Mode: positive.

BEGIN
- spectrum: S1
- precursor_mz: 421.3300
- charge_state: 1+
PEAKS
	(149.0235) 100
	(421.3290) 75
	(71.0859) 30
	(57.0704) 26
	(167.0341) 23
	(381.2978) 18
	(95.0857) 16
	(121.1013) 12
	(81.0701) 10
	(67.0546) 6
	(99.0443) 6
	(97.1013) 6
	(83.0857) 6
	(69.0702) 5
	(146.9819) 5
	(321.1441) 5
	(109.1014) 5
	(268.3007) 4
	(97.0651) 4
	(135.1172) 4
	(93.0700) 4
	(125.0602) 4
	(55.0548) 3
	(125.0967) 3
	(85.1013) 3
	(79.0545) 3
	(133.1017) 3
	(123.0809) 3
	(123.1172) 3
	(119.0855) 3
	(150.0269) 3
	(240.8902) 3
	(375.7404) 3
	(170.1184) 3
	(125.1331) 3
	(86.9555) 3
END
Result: Small ions: 121.1013 C9H13+, 99.0443 C5H7O2+, 97.1013 C7H13+, 95.0857 C7H11+, 83.0857 C6H11+, 81.0701 C6H9+, 71.0859 C5H11+, 69.0702 C5H9+, 67.0546 C5H7+, 57.0704 C4H9+. Eluted at 6.0 min.

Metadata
Source: Mus musculus
MS platform: Q Exactive
Sample: material: blood plasma; time: 10 weeks
Study: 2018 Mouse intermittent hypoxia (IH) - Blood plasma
Tags: intermittent hypoxia, Blood plasma
Repository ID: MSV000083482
